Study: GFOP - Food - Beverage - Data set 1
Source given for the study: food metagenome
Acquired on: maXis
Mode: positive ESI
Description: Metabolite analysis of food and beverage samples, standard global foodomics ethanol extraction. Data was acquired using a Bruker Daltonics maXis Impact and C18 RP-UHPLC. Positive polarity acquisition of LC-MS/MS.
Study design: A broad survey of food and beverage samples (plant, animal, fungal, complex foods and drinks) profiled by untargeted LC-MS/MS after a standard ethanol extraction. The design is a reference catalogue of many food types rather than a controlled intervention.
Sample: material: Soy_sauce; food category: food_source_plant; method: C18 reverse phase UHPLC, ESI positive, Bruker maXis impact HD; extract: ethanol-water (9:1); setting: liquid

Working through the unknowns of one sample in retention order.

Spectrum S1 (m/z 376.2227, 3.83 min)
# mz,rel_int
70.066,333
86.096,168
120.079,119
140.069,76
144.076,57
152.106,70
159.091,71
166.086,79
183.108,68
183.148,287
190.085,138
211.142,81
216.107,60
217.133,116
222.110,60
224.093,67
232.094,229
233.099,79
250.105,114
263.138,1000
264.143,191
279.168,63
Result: Best ion formula, uncertain: C20H30N3O4+.
Candidates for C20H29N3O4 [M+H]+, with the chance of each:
Ile-Pro-Phe, CCC(C)C(N)C(=O)N1CCCC1C(=O)NC(Cc1ccccc1)C(=O)O: 0.39
Leu-Pro-Phe, CC(C)CC(N)C(=O)N1CCCC1C(=O)NC(Cc1ccccc1)C(=O)O: 0.06
something else: 0.55
Annotated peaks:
279.168: C15H23N2O3+ loss of C5H7NO
263.138: C14H19N2O3+ loss of C6H11NO
250.105: C13H16NO4+ loss of C7H14N2
232.094: C13H14NO3+ loss of C7H16N2O
222.110: C12H16NO3+ loss of C8H14N2O
217.133: C13H17N2O+ loss of C7H13NO3
211.142: C11H19N2O2+ loss of C9H11NO2
190.085: C11H12NO2+ loss of C9H18N2O2
183.148: C10H19N2O+ loss of C10H11NO3
166.086: C9H12NO2+
159.091: C10H11N2+
152.106: C9H14NO+
144.076: C5H10N3O2+
140.069: C7H10NO2+
120.079: C8H10N+
86.096: C5H12N+
70.066: C4H8N+

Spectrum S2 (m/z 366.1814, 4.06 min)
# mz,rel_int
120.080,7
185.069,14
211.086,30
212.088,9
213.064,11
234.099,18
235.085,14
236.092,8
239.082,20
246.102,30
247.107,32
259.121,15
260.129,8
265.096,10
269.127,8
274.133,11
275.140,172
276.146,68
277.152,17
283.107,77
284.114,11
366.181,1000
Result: Ranked ion formulas (unconfirmed): C21H24N3O3+, score 0.20. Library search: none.

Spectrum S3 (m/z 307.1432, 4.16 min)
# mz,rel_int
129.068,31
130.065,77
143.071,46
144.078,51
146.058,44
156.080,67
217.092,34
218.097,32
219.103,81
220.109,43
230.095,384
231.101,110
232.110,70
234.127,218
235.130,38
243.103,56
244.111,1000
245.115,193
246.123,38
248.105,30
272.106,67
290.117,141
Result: Tentatively O=C(O)C1Cc2c([nH]c3ccccc23)C(Cc2ccccc2)N1 (C19H18N2O2, [M+H]+).
Candidates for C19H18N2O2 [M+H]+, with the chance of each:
O=C(O)C1Cc2c([nH]c3ccccc23)C(Cc2ccccc2)N1: 0.69
something else: 0.31
Annotated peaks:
290.117: C19H16NO2+ loss of NH3
272.106: C19H14NO+ loss of H2O + NH3
244.111: C18H14N+ loss of CH5NO2
234.127: C17H16N+ loss of C2H3NO2
232.110: C17H14N+ loss of C2H5NO2
230.095: C17H12N+ loss of C2H7NO2
220.109: C16H14N+ loss of C3H5NO2
156.080: C11H10N+ loss of C8H9NO2
146.058: C9H8NO+ loss of C10H11NO
144.078: C10H10N+ loss of C9H9NO2
130.065: C9H8N+ loss of C10H11NO2

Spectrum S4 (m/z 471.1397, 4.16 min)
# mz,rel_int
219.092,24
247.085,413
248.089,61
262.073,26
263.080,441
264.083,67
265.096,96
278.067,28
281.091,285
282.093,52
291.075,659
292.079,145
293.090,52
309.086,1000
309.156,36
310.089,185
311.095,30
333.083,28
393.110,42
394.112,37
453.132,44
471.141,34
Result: Ion C23H23N2O9+, likely [M+H]+ of C23H22N2O9; structure open.
Annotated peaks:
471.141: C23H23N2O9+ precursor
309.086: C17H13N2O4+ loss of C6H10O5
293.090: C17H13N2O3+ loss of C6H10O6
291.075: C17H11N2O3+ loss of C6H12O6
281.091: C16H13N2O3+ loss of C7H10O6
265.096: C16H13N2O2+
263.080: C16H11N2O2+
247.085: C16H11N2O+

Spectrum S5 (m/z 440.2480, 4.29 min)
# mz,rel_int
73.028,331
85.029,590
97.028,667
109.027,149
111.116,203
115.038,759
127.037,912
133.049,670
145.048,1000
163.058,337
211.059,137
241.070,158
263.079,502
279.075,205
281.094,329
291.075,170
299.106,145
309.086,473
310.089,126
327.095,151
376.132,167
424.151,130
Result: Tentatively 1-Octen-3-yl primeveroside, C=CC(CCCCC)OC1OC(COC2OCC(O)C(O)C2O)C(O)C(O)C1O or a related isomer (C19H34O10, [M+NH4]+).
Candidates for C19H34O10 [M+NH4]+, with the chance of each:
1-Octen-3-yl primeveroside, C=CC(CCCCC)OC1OC(COC2OCC(O)C(O)C2O)C(O)C(O)C1O: 0.18
something else: 0.82
Annotated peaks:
241.070: C11H13O6+ loss of C8H25NO4
211.059: C10H11O5+
163.058: C6H11O5+
145.048: C6H9O4+
133.049: C5H9O4+
127.037: C6H7O3+
115.038: C5H7O3+
111.116: C8H15+
109.027: C6H5O2+
97.028: C5H5O2+
85.029: C4H5O2+
73.028: C3H5O2+

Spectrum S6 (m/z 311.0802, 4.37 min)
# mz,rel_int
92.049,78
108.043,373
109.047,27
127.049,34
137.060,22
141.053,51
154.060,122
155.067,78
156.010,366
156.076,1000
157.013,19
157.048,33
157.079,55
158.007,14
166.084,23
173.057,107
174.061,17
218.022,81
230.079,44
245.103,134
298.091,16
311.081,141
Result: [M+H]+ of C12H14N4O4S, probably Sulfadimethoxine, COc1cc(NS(=O)(=O)c2ccc(N)cc2)nc(OC)n1. Class: Benzene and substituted derivatives.
Candidates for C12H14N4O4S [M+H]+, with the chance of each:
Sulfadimethoxine, COc1cc(NS(=O)(=O)c2ccc(N)cc2)nc(OC)n1: 0.79
sulphamoprine, COc1cc(OC)nc(NS(=O)(=O)c2ccc(N)cc2)n1: 0.09
Sulfadoxine, COc1ncnc(NS(=O)(=O)c2ccc(N)cc2)c1OC: 0.05
something else: 0.07
Annotated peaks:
311.081: C12H15N4O4S+ precursor
245.103: C12H13N4O2+ loss of H2O2S
218.022: C6H8N3O4S+ loss of C6H7N
156.076: C6H10N3O2+ loss of C6H5NO2S
156.010: C6H6NO2S+ loss of C6H9N3O2
154.060: C6H8N3O2+ loss of C6H7NO2S
141.053: C7H9O3+ loss of C5H6N4OS
108.043: C6H6NO+
92.049: C6H6N+

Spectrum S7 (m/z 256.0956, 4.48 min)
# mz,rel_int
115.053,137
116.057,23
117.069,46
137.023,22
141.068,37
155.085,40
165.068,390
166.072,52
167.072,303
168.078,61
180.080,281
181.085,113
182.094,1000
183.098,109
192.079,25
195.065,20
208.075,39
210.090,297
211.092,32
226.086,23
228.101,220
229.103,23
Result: Tentatively O=Cc1ccc2n1C(Cc1ccccc1)C(=O)OC2 (C15H13NO3, [M+H]+).
Candidates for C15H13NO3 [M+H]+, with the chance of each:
O=Cc1ccc2n1C(Cc1ccccc1)C(=O)OC2: 0.63
O=C(O)Cc1cc2c([nH]1)C(=O)c1ccccc1CC2: 0.04
something else: 0.33
Annotated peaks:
228.101: C14H14NO2+ loss of CO
210.090: C14H12NO+ loss of CH2O2
182.094: C13H12N+ loss of C2H2O3
180.080: C13H10N+ loss of C2H4O3
167.072: C12H9N+•
165.068: C13H9+ loss of C2H5NO3
117.069: C9H9+ loss of C6H5NO3
115.053: C9H7+ loss of C6H7NO3

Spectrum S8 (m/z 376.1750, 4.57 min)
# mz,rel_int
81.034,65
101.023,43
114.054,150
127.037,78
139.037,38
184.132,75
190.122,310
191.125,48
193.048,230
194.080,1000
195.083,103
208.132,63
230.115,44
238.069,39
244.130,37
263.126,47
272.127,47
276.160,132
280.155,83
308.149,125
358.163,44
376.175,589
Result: Low-mass fragments fit 114.054 C5H8NO2+, 81.034 C5H5O+. No confident formula. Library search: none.

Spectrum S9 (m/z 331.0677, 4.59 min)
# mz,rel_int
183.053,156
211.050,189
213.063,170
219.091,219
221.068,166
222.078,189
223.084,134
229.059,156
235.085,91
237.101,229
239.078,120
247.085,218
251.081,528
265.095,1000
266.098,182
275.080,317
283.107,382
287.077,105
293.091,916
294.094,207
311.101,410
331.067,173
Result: Best ion formula, uncertain: C17H12N2NaO4+. Another ion of the same compound would help confirm this. Much of the strong signal is not assigned to this ion.

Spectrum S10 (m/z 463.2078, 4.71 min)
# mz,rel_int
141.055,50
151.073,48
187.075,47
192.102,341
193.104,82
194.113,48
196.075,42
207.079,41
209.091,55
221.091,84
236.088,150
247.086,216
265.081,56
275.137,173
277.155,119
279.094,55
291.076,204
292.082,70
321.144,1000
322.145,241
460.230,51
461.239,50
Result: No confident formula. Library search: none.

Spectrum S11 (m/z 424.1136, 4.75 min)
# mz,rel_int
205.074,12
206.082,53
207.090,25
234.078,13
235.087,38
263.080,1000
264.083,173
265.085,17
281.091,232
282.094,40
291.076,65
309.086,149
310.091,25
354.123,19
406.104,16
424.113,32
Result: Ion C21H18N3O7+, likely [M+H]+ of C21H17N3O7; structure open.
Candidates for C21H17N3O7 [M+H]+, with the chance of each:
O=C(O)CC(NC(=O)c1cc2c([nH]c3ccccc32)c(-c2ccc(CO)o2)n1)C(=O)O (in silico): 0.17
something else: 0.83
Annotated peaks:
424.113: C21H18N3O7+ precursor
309.086: C17H13N2O4+ loss of C4H5NO3
291.076: C17H11N2O3+ loss of C4H7NO4
281.091: C16H13N2O3+ loss of C5H5NO4
263.080: C16H11N2O2+ loss of C5H7NO5

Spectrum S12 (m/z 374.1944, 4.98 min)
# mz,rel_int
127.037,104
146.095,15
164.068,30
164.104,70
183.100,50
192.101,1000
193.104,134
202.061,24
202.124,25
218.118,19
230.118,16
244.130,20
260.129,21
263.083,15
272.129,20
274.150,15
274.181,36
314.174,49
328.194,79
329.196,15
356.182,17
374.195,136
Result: The ion is C21H28NO5+. This scan alone may not settle the call.
Annotated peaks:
374.195: C21H28NO5+ precursor
314.174: C19H24NO3+ loss of C2H4O2
192.101: C11H14NO2+ loss of C10H14O3
183.100: C10H15O3+ loss of C11H13NO2
127.037: C6H7O3+

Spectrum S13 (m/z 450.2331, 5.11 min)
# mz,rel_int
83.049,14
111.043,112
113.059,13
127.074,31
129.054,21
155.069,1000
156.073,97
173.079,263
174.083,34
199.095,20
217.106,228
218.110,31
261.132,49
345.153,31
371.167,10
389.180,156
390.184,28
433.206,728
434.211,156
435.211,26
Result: [M+NH4]+ of C20H32O10, probably 1,4,7,14,17,20-hexaoxacyclohexacosane-8,13,21,26-tetrone, O=C1CCCCC(=O)OCCOCCOC(=O)CCCCC(=O)OCCOCCO1. Class: Carboxylic acids and derivatives.
Candidates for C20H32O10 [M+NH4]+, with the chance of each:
1,4,7,14,17,20-hexaoxacyclohexacosane-8,13,21,26-tetrone, O=C1CCCCC(=O)OCCOCCOC(=O)CCCCC(=O)OCCOCCO1: 0.74
something else: 0.26
Annotated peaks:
433.206: C20H33O10+ loss of NH3
389.180: C18H29O9+ loss of C2H7NO
261.132: C12H21O6+ loss of C8H15NO4
217.106: C10H17O5+
173.079: C8H13O4+
155.069: C8H11O3+
111.043: C6H7O2+

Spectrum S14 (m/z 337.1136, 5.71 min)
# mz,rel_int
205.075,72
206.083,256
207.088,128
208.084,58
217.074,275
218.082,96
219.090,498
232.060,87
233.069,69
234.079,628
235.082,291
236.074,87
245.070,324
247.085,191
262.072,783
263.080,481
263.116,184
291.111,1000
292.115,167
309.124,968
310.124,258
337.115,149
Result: Likely metal adduct ion.

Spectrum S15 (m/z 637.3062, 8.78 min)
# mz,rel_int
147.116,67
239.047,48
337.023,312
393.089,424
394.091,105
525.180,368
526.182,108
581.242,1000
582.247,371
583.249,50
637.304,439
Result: Losses from the precursor: C4H8 to 581.242. Low-mass fragments fit 147.116 C11H15+. No confident formula. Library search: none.

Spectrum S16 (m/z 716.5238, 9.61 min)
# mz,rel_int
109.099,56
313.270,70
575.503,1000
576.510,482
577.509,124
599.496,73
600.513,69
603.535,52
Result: Ion C39H75NO8P+, likely [M+H]+ of C39H74NO8P; structure open. This scan alone may not settle the call.
Annotated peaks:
576.510: C33H71NO4P+ loss of C6H4O4
575.503: C37H67O4+ loss of C2H8NO4P
313.270: C19H37O3+

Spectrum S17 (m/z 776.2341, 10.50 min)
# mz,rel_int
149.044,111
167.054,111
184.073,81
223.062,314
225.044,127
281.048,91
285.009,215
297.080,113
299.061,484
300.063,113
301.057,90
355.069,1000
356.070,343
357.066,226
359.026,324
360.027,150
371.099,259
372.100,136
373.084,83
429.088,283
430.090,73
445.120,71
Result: Likely siloxane background ion.

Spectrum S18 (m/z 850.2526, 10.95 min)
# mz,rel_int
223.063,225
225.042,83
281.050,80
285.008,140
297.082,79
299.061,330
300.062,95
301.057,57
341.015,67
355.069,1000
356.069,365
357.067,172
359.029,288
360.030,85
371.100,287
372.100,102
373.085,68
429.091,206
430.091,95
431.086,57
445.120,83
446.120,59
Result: Likely siloxane background ion.

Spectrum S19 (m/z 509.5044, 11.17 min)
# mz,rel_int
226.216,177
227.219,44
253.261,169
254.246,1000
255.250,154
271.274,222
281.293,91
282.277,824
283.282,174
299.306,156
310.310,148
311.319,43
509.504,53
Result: Tentatively N-[2-(tetradecanoylamino)ethyl]hexadecanamide, CCCCCCCCCCCCCCCC(=O)NCCNC(=O)CCCCCCCCCCCCC or a related isomer (C32H64N2O2, [M+H]+). Class: Fatty Acyls.
Candidates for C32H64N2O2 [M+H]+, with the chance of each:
N-[2-(tetradecanoylamino)ethyl]hexadecanamide, CCCCCCCCCCCCCCCC(=O)NCCNC(=O)CCCCCCCCCCCCC: 0.50
something else: 0.50
Annotated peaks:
509.504: C32H65N2O2+ precursor
310.310: C20H40NO+ loss of C12H25NO
282.277: C18H36NO+
281.293: C18H37N2+
271.274: C16H35N2O+
254.246: C16H32NO+
253.261: C16H33N2+
226.216: C14H28NO+

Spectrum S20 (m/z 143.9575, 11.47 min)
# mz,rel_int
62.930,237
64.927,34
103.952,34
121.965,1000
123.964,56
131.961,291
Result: Likely inorganic or metal-containing ion.

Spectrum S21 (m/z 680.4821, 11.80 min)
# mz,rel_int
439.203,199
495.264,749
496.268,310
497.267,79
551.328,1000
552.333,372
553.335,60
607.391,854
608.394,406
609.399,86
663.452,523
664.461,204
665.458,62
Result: [M+NH4]+ of C42H63O4P, probably Tris(2,4-di-tert-butylphenyl)phosphate, CC(C)(C)c1ccc(OP(=O)(Oc2ccc(C(C)(C)C)cc2C(C)(C)C)Oc2ccc(C(C)(C)C)cc2C(C)(C)C)c(C(C)(C)C)c1. Class: Organic phosphoric acids and derivatives.
Candidates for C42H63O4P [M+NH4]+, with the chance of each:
Tris(2,4-di-tert-butylphenyl)phosphate, CC(C)(C)c1ccc(OP(=O)(Oc2ccc(C(C)(C)C)cc2C(C)(C)C)Oc2ccc(C(C)(C)C)cc2C(C)(C)C)c(C(C)(C)C)c1: 0.80
something else: 0.20
Annotated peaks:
664.461: C42H65O4P+•
663.452: C42H64O4P+ loss of NH3
551.328: C34H48O4P+ loss of C8H19N
495.264: C30H40O4P+ loss of C12H27N
439.203: C26H32O4P+

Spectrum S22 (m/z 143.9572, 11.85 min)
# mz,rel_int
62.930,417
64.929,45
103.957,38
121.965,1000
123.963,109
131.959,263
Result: Likely inorganic or metal-containing ion.
